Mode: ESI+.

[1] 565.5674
56.0500   2%
57.0704   3%
60.0449   4%
67.0546   3%
69.0703   2%
71.0859   2%
81.0701   4%
82.0653   6% C5H8N+
83.0857   2%
85.1014   2%
93.0700   2%
95.0856   4%
97.1013   2%
107.0858   2%
109.1015   2%
121.1015   2%
236.2374   2%
252.2688   10% C17H34N+
264.2689   100% C18H34N+
265.2723   12%
280.3001   3%
281.2953   19% C18H37N2+
282.2795   78% C18H36NO+
283.2827   14%
284.2966   3%
292.3001   36% C20H38N+
293.3035   5%
299.3060   14% C18H39N2O+
300.3095   3%
309.3267   18% C20H41N2+
310.3109   67% C20H40NO+
311.3142   15%
327.3372   12% C20H43N2O+
328.3407   2%
548.5424   5% C36H70NO2+ loss of NH3
565.5668   4% precursor
Call: [M+H]+ of C36H72N2O2; a weak lead is N-[2-(hexadecanoylamino)ethyl]octadecanamide, CCCCCCCCCCCCCCCCCC(=O)NCCNC(=O)CCCCCCCCCCCCCCC or something close to it. (p = 0.66). RT = 6.6 min.
Structure candidates for C36H72N2O2 [M+H]+, most likely first: N-[2-(hexadecanoylamino)ethyl]octadecanamide, CCCCCCCCCCCCCCCCCC(=O)NCCNC(=O)CCCCCCCCCCCCCCC 0.66; none of these 0.34

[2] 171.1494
55.0548   6% C4H7+
59.0608   3%
60.0449   3%
70.0655   3%
72.0447   55% C3H6NO+ loss of C6H13N
72.9374   1%
73.0482   1%
74.0477   1%
82.0527   1%
83.0857   13% C6H11+ loss of C3H8N2O
84.0446   8% C4H6NO+ loss of C5H13N
84.0811   2%
85.0398   1%
85.0762   1%
86.0603   1%
86.0966   14% C5H12N+ loss of C4H7NO
88.0759   1%
89.0711   87% C3H9N2O+ loss of C6H10
90.0744   3%
109.0156   2%
109.1017   1%
111.0557   1%
111.0921   4% C6H11N2+ loss of C3H8O
112.0395   2%
112.0760   5% C6H10NO+ loss of C3H9N
114.0554   3%
114.0918   1%
116.9722   1%
126.0918   1%
130.0506   9%
130.0617   23%
130.0869   4%
132.1025   3%
139.9888   1%
154.0866   1%
171.1495   100% precursor
Call: Ion C9H19N2O+, likely [M+H]+ of C9H18N2O; structure open. (p = 0.90). RT = 6.6 min.
Structure candidates for C9H18N2O [M+H]+, most likely first: 3-Cyclohexyl-1,1-dimethylurea, CN(C)C(=O)NC1CCCCC1 0.45; none of these 0.55

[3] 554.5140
55.0548   6% C4H7+
56.0500   6% C3H6N+
57.0704   9% C4H9+
60.0449   100% C2H6NO+
67.0547   10% C5H7+
69.0703   12% C5H9+
71.0859   5% C5H11+
79.0545   4%
81.0701   19% C6H9+
83.0857   12% C6H11+
93.0701   6% C7H9+
95.0857   21% C7H11+
97.1014   10% C7H13+
107.0857   5% C8H11+
109.1015   7% C8H13+
121.1017   8% C9H13+
123.1173   4%
135.1174   6% C10H15+
236.2381   5% C16H30N+
252.2690   12% C17H34N+
264.2689   43% C18H34N+
265.2525   7% C18H33O+
265.2722   8%
270.2795   16% C17H36NO+
282.2795   43% C18H36NO+
283.2830   11%
284.2954   10% C18H38NO+
300.2900   26% C18H38NO2+
301.2935   5%
318.3008   9% C18H40NO3+
518.4961   5% C34H64NO2+ loss of 2 H2O
536.5065   34% C34H66NO3+ loss of H2O
536.5435   12%
537.5098   14%
537.5468   6%
554.5155   4% precursor
Call: Tentatively the lipid Cer 34:1;O3 (C34H67NO4, [M+H]+). (p = 0.58). RT = 6.6 min

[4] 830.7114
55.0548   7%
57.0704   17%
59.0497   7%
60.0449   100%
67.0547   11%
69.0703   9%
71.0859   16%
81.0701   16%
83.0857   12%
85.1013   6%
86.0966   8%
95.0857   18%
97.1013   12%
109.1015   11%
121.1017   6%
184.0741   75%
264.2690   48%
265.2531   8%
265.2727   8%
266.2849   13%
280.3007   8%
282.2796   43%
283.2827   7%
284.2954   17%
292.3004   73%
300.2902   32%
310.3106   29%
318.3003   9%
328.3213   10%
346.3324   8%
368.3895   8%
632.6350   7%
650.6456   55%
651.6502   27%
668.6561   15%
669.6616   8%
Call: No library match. Formula: undetermined. Small ions: 121.1017 C9H13+, 109.1015 C8H13+, 97.1013 C7H13+, 95.0857 C7H11+, 86.0966 C5H12N+, 85.1013 C6H13+, 83.0857 C6H11+, 81.0701 C6H9+, 71.0859 C5H11+, 69.0703 C5H9+, 67.0547 C5H7+, 60.0449 C2H6NO+, 59.0497 C3H7O+, 57.0704 C4H9+, 55.0548 C4H7+. RT = 6.6 min

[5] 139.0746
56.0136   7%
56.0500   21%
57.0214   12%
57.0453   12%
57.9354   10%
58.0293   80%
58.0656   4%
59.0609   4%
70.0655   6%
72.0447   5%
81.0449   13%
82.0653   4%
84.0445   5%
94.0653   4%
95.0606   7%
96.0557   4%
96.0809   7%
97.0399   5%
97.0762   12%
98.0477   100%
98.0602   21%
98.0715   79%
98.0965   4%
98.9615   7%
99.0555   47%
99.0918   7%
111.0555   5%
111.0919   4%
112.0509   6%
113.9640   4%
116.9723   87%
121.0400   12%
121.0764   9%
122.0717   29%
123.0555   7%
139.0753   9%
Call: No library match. Formula: undetermined. Small ions: 123.0555 C6H7N2O+, 122.0717 C6H8N3+, 112.0509 C4H6N3O+, 99.0555 C4H7N2O+, 98.0715 C4H8N3+, 98.0602 C5H8NO+, 97.0762 C5H9N2+, 95.0606 C5H7N2+, 81.0449 C4H5N2+, 72.0447 C3H6NO+, 70.0655 C4H8N+. RT = 6.7 min

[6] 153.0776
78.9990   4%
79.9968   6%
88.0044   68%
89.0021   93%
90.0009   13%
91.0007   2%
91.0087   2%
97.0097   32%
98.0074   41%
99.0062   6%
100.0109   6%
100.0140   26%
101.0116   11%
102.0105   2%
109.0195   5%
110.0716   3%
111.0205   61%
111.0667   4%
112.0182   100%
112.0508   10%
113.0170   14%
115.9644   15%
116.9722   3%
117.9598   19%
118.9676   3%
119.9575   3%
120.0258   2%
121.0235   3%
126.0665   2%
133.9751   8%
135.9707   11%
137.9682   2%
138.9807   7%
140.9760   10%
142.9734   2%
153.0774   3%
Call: Best ion formula, uncertain: C6H9N4O+. This spectrum alone may not be enough to confirm it. Much of the strong signal is not assigned to this ion. RT = 6.7 min

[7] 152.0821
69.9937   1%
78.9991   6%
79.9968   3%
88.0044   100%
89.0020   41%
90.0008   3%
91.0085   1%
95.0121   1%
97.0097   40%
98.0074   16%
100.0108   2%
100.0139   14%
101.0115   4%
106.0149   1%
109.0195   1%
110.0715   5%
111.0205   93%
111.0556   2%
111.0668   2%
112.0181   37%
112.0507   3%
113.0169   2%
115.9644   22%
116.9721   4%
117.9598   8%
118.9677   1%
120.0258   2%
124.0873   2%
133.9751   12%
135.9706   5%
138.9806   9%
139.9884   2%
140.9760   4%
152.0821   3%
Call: Best ion formula, uncertain: C7H10N3O+. This scan alone may not settle the call. Much of the strong signal is not assigned to this ion. RT = 6.7 min

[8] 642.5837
55.0548   14% C4H7+
57.0578   10%
57.0704   35% C4H9+
60.0449   23% C2H6NO+
67.0546   20% C5H7+
69.0702   22% C5H9+
70.0655   16% C4H8N+
71.0859   32% C5H11+
81.0701   46% C6H9+
83.0857   28% C6H11+
85.1013   15% C6H13+
90.0373   80% C3H8NS+
95.0856   45% C7H11+
97.1013   27% C7H13+
109.1015   22% C8H13+
111.1171   16% C8H15+
264.2689   80% C18H34N+
265.2725   18%
266.2845   84% C18H36N+
267.2878   16%
270.2791   12% C17H36NO+
282.2795   29% C18H36NO+
284.2951   22% C18H38NO+
312.2722   75% C19H38NS+
312.3262   11% C20H42NO+
313.2745   12%
330.2835   11% C19H40NOS+
336.3259   16% C22H42NO+
348.2935   78% C19H42NO2S+
349.2965   18%
384.3297   23% C23H46NOS+
560.5772   12% C38H74NO+ loss of CH6O2S
578.5875   100% C38H76NO2+ loss of CH4OS
579.5912   40%
624.5757   17% C39H78NO2S+ loss of H2O
642.5821   13% precursor
Call: Ion C39H80NO3S+, likely [M+H]+ of C39H79NO3S; structure open. (p = 0.82). RT = 6.7 min

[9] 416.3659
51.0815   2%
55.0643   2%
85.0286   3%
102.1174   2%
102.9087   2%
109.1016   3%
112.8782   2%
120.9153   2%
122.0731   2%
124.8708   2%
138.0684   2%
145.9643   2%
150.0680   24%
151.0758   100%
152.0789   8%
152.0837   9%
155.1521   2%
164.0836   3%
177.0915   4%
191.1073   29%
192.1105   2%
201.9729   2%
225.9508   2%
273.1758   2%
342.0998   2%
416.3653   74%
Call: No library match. Tentative formulas, best first: C24H51NO2P+, score 0.15. RT = 6.7 min

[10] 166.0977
59.0609   2%
82.0528   3%
83.0242   2%
83.0606   6% C4H7N2+ loss of C4H5NO
84.0446   2%
84.9459   1%
100.0394   1%
102.9565   1%
107.0606   1%
109.0764   2%
120.0813   2%
122.0717   1%
123.0794   2%
123.0919   1%
124.0874   100% C6H10N3+ loss of C2H2O
125.0715   9% C6H9N2O+ loss of C2H3N
125.0826   35%
125.0905   15%
125.9727   2%
126.0554   2%
126.0667   8% C5H8N3O+ loss of C3H4
126.0783   2%
126.0858   1%
126.1028   1%
127.0507   1%
148.0873   2%
149.0713   5% C8H9N2O+ loss of NH3
150.0666   4%
150.1029   4%
166.0979   14% precursor
Call: Ion C8H12N3O+, likely [M+H]+ of C8H11N3O; structure open. (p = 0.88). RT = 6.7 min.
Structure candidates for C8H11N3O [M+H]+, most likely first: N-(2,5-dimethylpyrimidin-4-yl)acetamide, CC(=O)Nc1nc(C)ncc1C (in silico) 0.09; CC(=O)Nc1cnc(C)nc1C (in silico) 0.04; CC(=O)Nc1nc(C)cnc1C (in silico) 0.04; none of these 0.83

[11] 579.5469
57.0704   3%
60.0449   15% C2H6NO+
67.0546   4%
69.0703   5% C5H9+
71.0859   2%
81.0701   6% C6H9+
83.0857   5% C6H11+
95.0857   7% C7H11+
97.1013   5% C7H13+
109.1016   4% C8H13+
240.2689   5% C16H34N+
264.2689   10% C18H34N+
268.3005   5% C18H38N+
280.2639   6% C18H34NO+
281.2955   26% C18H37N2+
282.2795   100% C18H36NO+
283.2828   18%
295.2748   11% C18H35N2O+
296.2589   23% C18H34NO2+
296.2924   4%
297.2622   5%
299.3060   19% C18H39N2O+
300.2900   4% C18H38NO2+
309.3265   9% C20H41N2+
310.3109   29% C20H40NO+
311.3138   5%
313.2848   4%
323.3061   38% C20H39N2O+
324.2903   66% C20H38NO2+
325.2932   15%
327.3372   5% C20H43N2O+
341.3165   13% C20H41N2O2+
342.3202   4%
562.5169   5%
562.5555   3%
579.5463   12% precursor
Call: Ion C36H71N2O3+, likely [M+H]+ of C36H70N2O3; structure open. (p = 0.84). RT = 6.8 min.
Structure candidates for C36H70N2O3 [M+H]+, most likely first: CCCCCCCCCCCCCCCC(=O)NCCN(C(C)=O)C(=O)CCCCCCCCCCCCCCC (in silico) 0.13; CCCCCCCCCCCCCCCC(=O)N(CCNC(C)=O)C(=O)CCCCCCCCCCCCCCC (in silico) 0.03; none of these 0.84

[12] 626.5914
55.0548   8% C4H7+
57.0704   11% C4H9+
60.0449   6% C2H6NO+
61.0111   67% C2H5S+
67.0546   25% C5H7+
69.0703   15% C5H9+
70.0655   19% C4H8N+
71.0859   8% C5H11+
81.0701   40% C6H9+
83.0857   20% C6H11+
85.1014   6% C6H13+
90.0373   11% C3H8NS+
95.0857   45% C7H11+
97.1014   20% C7H13+
109.1015   29% C8H13+
111.1171   7% C8H15+
115.0869   5%
123.1172   12% C9H15+
252.2689   4% C17H34N+
266.2845   79% C18H36N+
267.2687   8% C18H35O+
267.2879   15%
282.2794   4% C18H36NO+
297.2614   41% C19H37S+
298.2647   9%
312.3268   5% C20H42NO+
314.2879   100% C19H40NS+
315.2719   23% C19H39OS+
315.2912   22%
316.2764   4%
332.2985   32% C19H42NOS+
333.3020   7%
578.5875   6% C38H76NO2+ loss of CH4S
608.5805   20% C39H78NOS+ loss of H2O
609.5837   11%
626.5918   7% precursor
Call: Best ion formula, uncertain: C39H80NO2S+. (p = 0.59). RT = 6.8 min.
Structure candidates for C39H79NO2S [M+H]+, most likely first: CCCCCCCCCCCCCCCCCCCC(=O)NC(CSC)C(O)CCCCCCCCCCCCCCC (in silico) 0.12; none of these 0.88

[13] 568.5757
57.0704   2%
60.0449   8% C2H6NO+
67.0546   2%
69.0702   2%
71.0858   2%
81.0701   3%
82.0653   2%
83.0857   2%
93.0701   1%
95.0857   4%
97.1013   2%
107.0859   1%
109.1014   2%
121.1017   1%
236.2375   7% C16H30N+
252.2691   3%
253.2731   2%
254.2479   2%
264.2689   35% C18H34N+
265.2723   18%
266.2750   3%
281.2953   29% C18H37N2+
282.2795   100% C18H36NO+
283.2829   23%
284.2843   2%
292.3003   4% C20H38N+
293.3035   6%
294.3061   2%
299.3061   22% C18H39N2O+
300.2902   2%
300.3095   6%
310.3110   2%
311.3142   4%
537.5377   9% C34H69N2O2+ loss of CH5N
538.5408   4%
550.5567   1%
Call: Best ion formula, uncertain: C35H74N3O2+. This scan alone may not settle the call. (p = 0.65). RT = 6.8 min.
Structure candidates for C35H70N2O2 [M+NH4]+, most likely first: N-[2-(hexadecanoylamino)ethyl]heptadecanamide, CCCCCCCCCCCCCCCCC(=O)NCCNC(=O)CCCCCCCCCCCCCCC 0.32; none of these 0.68

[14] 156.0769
56.0500   26% C3H6N+
59.0608   21% C2H7N2+ loss of C4H3NO2
60.0449   18% C2H6NO+ loss of C4H4N2O
70.0655   30% C4H8N+ loss of C2H2N2O2
73.0763   18% C3H9N2+ loss of C3HNO2
74.0477   28%
84.0445   19% C4H6NO+ loss of C2H4N2O
86.0603   10% C4H8NO+ loss of C2H2N2O
86.0966   23%
91.0007   55%
96.0446   9% C5H6NO+ loss of CH4N2O
96.0809   19%
97.0649   25%
97.0762   18% C5H9N2+ loss of CHNO2
98.0477   100%
98.0602   44% C5H8NO+ loss of CH2N2O
98.0715   25% C4H8N3+ loss of C2H2O2
99.0555   35% C4H7N2O+ loss of C2H3NO
100.0060   25%
100.0508   9% C3H6N3O+ loss of C3H4O
110.0716   47% C5H8N3+ loss of CH2O2
111.0920   10%
112.0759   9%
112.1125   18%
113.0713   46% C5H9N2O+ loss of HNCO
113.1077   11%
114.0169   42%
114.0665   50% C4H8N3O+ loss of C2H2O
114.0918   80%
115.0505   23% C4H7N2O2+ loss of C2H3N
115.0870   31%
115.9644   18%
116.0709   23% C5H10NO2+ loss of CN2
126.0666   9% C5H8N3O+ loss of CH2O
139.0692   20%
139.0747   49% C6H9N3O+•
Call: Ion C6H10N3O2+, likely [M+H]+ of C6H9N3O2; structure open. (p = 0.71). RT = 6.8 min

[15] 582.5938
60.0449   1%
61.0765   1%
71.0859   1%
81.0701   1%
95.0857   1%
115.0869   1%
254.2481   1%
264.2689   6% C18H34N+
265.2719   1%
281.2954   34% C18H37N2+
282.2796   100% C18H36NO+
283.2830   19%
284.2857   1%
299.3061   25% C18H39N2O+
300.3093   5%
308.2951   2%
310.3122   1%
537.5377   13% C34H69N2O2+ loss of C2H7N
538.5411   5%
566.5508   1%
Call: Likely N-[2-(hexadecanoylamino)ethyl]octadecanamide, CCCCCCCCCCCCCCCCCC(=O)NCCNC(=O)CCCCCCCCCCCCCCC or a close isomer (C36H72N2O2, [M+NH4]+). (p = 0.71). RT = 6.8 min.
Structure candidates for C36H72N2O2 [M+NH4]+, most likely first: N-[2-(hexadecanoylamino)ethyl]octadecanamide, CCCCCCCCCCCCCCCCCC(=O)NCCNC(=O)CCCCCCCCCCCCCCC 0.71; none of these 0.29

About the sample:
Organism: Mus musculus
Instrument: Q-Exactive
Sample metadata: material: feces
Dataset: assorted dataset
Accession: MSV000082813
